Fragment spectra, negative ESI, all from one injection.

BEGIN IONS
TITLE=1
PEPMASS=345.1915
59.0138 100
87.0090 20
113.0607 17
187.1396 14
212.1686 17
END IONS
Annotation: Ion formula C17H29O7-; adduct and structure open. A better scan would help confirm this. Confidence 0.97. The spectrum may be mixed. Observed at 3.5 min. Collision energy 30.
Fragment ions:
- m/z 59.0138 C2H3O2-
- m/z 87.0090 C3H3O3-
- m/z 113.0607 C6H9O2-

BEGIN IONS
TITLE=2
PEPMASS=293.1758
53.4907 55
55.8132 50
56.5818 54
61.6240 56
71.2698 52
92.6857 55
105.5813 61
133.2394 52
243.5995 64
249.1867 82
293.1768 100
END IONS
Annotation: Ion formula C17H25O4-; adduct and structure open. A better scan would help confirm this. Some main peaks are unassigned, so the spectrum may be mixed. The spectrum may be mixed. Observed at 3.5 min. Collision energy 30.

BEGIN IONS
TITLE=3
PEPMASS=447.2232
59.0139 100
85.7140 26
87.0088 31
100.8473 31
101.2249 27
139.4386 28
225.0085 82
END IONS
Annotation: Tentative composition C21H35O10-. Some main peaks are unassigned, so the spectrum may be mixed. The spectrum may be mixed. Observed at 3.5 min. Collision energy 30.

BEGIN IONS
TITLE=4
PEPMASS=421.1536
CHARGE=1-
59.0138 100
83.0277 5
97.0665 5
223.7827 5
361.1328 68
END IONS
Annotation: Precursor loses C2H4O2 to 361.1328. Formula candidates: C18H29O9S-, score 0.11. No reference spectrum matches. Observed at 3.5 min. Collision energy 30.

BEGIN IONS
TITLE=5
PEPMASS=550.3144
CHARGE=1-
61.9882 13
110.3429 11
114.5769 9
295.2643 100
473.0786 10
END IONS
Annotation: Tentative composition C26H49NO9P-. Another ion of the same compound would help confirm this. Confidence 0.67. Observed at 3.5 min. Collision energy 30.
Fragment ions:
- m/z 295.2643 C19H35O2-

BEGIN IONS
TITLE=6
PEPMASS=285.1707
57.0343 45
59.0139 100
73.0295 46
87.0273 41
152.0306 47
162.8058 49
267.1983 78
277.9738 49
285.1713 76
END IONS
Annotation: Tentative composition C15H25O5-. A better scan would help confirm this. The spectrum may be mixed. Observed at 3.5 min. Collision energy 30.

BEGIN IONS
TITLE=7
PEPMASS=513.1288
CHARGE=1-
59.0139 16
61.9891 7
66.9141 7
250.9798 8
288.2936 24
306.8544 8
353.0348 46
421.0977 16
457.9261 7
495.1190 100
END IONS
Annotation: Precursor loses H2O to 495.1190. No confident formula. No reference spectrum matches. The spectrum may be mixed. Observed at 3.5 min. Collision energy 30.

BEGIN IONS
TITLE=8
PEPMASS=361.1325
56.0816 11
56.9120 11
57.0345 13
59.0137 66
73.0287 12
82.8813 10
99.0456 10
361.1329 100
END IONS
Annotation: Formula candidates: C16H25O7S-, score 0.52. If right, neutral C16H26O7S, [M-H]-. Assuming C16H25O7S-: assigned ions: 99.0456 C5H7O2-, 73.0287 C3H5O2-, 59.0137 C2H3O2-, 57.0345 C3H5O-. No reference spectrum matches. The spectrum may be mixed. Observed at 3.5 min. Collision energy 30.

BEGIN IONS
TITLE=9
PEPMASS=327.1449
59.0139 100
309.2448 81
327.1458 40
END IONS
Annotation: Tentative composition C16H23O7-. A better scan would help confirm this. Confidence 0.79. The spectrum may be mixed. Observed at 3.5 min. Collision energy 30.
Fragment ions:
- m/z 59.0139 C2H3O2-
- m/z 327.1458 C16H23O7- precursor

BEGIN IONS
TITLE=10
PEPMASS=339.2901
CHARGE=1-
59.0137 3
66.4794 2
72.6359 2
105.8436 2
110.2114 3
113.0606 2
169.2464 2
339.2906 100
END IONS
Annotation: Tentative composition C21H39O3-. A better scan would help confirm this. Observed at 3.5 min. Collision energy 30.

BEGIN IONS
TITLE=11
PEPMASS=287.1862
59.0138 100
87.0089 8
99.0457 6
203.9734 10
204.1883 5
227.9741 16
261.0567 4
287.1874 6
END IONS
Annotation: Tentative composition C15H27O5-. Another ion of the same compound would help confirm this. Confidence 0.77. The spectrum may be mixed. Observed at 3.5 min. Collision energy 30.
Fragment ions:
- m/z 59.0138 C2H3O2-
- m/z 87.0089 C3H3O3-
- m/z 99.0457 C5H7O2-
- m/z 287.1874 C15H27O5- precursor

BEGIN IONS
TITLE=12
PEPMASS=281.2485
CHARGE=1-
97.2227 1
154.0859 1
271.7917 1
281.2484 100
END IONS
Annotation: Tentative composition C18H33O2-. A better scan would help confirm this. Observed at 3.5 min. Collision energy 30.

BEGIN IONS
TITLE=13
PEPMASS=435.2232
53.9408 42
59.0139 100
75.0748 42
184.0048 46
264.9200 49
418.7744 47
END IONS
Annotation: Tentative composition C20H35O10-. A better scan would help confirm this. The spectrum may be mixed. Observed at 3.5 min. Collision energy 30.

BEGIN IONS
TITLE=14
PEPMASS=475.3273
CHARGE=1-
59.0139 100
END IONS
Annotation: Tentative composition C25H47O8-. A better scan would help confirm this. Confidence 0.82. Observed at 3.5 min. Collision energy 30.
Fragment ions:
- m/z 59.0139 C2H3O2-

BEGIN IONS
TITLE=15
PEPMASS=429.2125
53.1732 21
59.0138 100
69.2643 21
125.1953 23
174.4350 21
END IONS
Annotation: Tentative composition C21H33O9-. A better scan would help confirm this. Confidence 0.88. The spectrum may be mixed. Observed at 3.5 min. Collision energy 30.
Fragment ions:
- m/z 59.0138 C2H3O2-

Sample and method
Sample origin: Caenorhabditis elegans
Instrument: Thermo Orbitrap ID-X Tribrid
Preparation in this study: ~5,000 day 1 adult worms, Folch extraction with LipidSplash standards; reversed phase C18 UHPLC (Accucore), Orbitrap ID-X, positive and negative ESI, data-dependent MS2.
Time: day 1 adult
Genotype: osm-8(dr170) mutant
Method: negative mode lipidomics, C18
Material: whole worms (day 1 adults)
Medium: NGM plates with OP50, 51 mM NaCl
Title: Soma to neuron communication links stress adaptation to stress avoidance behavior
